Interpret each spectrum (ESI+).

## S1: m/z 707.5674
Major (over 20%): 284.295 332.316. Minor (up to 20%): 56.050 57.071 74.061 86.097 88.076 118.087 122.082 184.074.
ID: Low-mass fragments fit 122.082 C4H12NO3+, 88.076 C4H10NO+, 74.061 C3H8NO+, 56.050 C3H6N+. Ranked ion formulas (unconfirmed): C38H80N2O7P+, score 0.18. tR 2.9 min.

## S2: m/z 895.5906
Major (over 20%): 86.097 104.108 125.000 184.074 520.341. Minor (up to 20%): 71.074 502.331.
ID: Low-mass fragments fit 104.108 C5H14NO+, 86.097 C5H12N+. Commonly read as 104.108 (choline), though other structures fit. tR 2.9 min.

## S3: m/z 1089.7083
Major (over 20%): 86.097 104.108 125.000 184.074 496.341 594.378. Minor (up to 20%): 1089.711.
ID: Low-mass fragments fit 104.108 C5H14NO+, 86.097 C5H12N+. Commonly read as 104.108 (choline), though other structures fit. tR 3.0 min.

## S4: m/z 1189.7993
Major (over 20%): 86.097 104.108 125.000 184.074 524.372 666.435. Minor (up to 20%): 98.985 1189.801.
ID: Low-mass fragments fit 104.108 C5H14NO+, 86.097 C5H12N+. Commonly read as 104.108 (choline), though other structures fit. tR 3.0 min.

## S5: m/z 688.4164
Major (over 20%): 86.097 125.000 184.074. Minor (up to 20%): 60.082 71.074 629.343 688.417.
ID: Tentative composition C33H64NNaO10P+. Confidence 0.65. tR 3.0 min.
Peaks:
- 688.417: C33H64NNaO10P+ precursor
- 86.097: C5H12N+
- 60.082: C3H10N+

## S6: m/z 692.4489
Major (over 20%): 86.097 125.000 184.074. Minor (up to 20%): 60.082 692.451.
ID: Tentative composition C35H67NO10P+. tR 3.0 min.
Peaks:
- 692.451: C35H67NO10P+ precursor
- 184.074: C5H15NO4P+
- 125.000: C2H6O4P+
- 86.097: C5H12N+
- 60.082: C3H10N+

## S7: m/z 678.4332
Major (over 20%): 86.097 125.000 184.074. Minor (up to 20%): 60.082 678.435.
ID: Ranked ion formulas (unconfirmed): C34H65NO10P+, score 0.70; C39H61NNaO7+, score 0.18. Top candidate: [M+H]+ of C34H64NO10P. Under C34H65NO10P+: fragment formulas: 184.074 C5H15NO4P+, 125.000 C2H6O4P+, 86.097 C5H12N+, 60.082 C3H10N+. tR 3.1 min.

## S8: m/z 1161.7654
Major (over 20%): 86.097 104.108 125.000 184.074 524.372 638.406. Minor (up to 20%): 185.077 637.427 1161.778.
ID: Low-mass fragments fit 104.108 C5H14NO+, 86.097 C5H12N+. Commonly read as 104.108 (choline), though other structures fit. tR 3.1 min.

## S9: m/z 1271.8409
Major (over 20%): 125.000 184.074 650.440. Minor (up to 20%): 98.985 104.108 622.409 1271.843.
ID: A weak lead: PE 27:1;O, C32H62NO9P, [2M+H]+. This ion alone may not settle the call. Confidence 0.64. tR 3.1 min.
Peaks:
- 1271.843: C64H125N2O18P2+ precursor
- 184.074: C5H15NO4P+
- 125.000: C2H6O4P+
- 104.108: C5H14NO+
- 98.985: H4O4P+

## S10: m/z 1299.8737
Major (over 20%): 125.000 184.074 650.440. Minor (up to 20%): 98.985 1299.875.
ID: A weak lead: PC 25:1;O, C33H64NO9P, [2M+H]+. This ion alone may not settle the call. Confidence 0.89. tR 3.1 min.
Peaks:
- 1299.875: C66H129N2O18P2+ precursor
- 184.074: C5H15NO4P+
- 125.000: C2H6O4P+
- 98.985: H4O4P+

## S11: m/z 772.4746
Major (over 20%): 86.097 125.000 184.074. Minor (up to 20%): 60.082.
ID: Low-mass fragments fit 86.097 C5H12N+, 60.082 C3H10N+. tR 3.1 min.

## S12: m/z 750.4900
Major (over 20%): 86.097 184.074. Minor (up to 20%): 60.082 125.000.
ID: Low-mass fragments fit 86.097 C5H12N+, 60.082 C3H10N+. Ranked ion formulas (unconfirmed): C43H69NNaO8+, score 0.12. tR 3.1 min.

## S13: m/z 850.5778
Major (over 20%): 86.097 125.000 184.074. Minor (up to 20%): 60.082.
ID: Tentative composition C44H85NO12P+. This ion alone may not settle the call. Confidence 0.51. tR 3.3 min.
Peaks:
- 184.074: C5H15NO4P+
- 125.000: C2H6O4P+
- 86.097: C5H12N+
- 60.082: C3H10N+

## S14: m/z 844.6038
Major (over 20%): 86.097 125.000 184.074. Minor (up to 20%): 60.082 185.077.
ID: Low-mass fragments fit 86.097 C5H12N+, 60.082 C3H10N+. tR 3.4 min.

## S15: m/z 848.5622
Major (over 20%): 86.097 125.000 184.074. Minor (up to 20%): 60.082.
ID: Low-mass fragments fit 86.097 C5H12N+, 60.082 C3H10N+. tR 3.5 min.

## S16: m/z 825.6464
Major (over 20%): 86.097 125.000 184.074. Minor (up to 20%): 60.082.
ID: Low-mass fragments fit 86.097 C5H12N+, 60.082 C3H10N+. tR 3.6 min.

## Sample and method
Organism or sample type: Mus musculus
Instrument: Q Exactive Plus
Latitude and longitude as deposited: 35.19 N, 97.44 W
Material: plasma
Health: healthy
Treatment: uninfected control
Method: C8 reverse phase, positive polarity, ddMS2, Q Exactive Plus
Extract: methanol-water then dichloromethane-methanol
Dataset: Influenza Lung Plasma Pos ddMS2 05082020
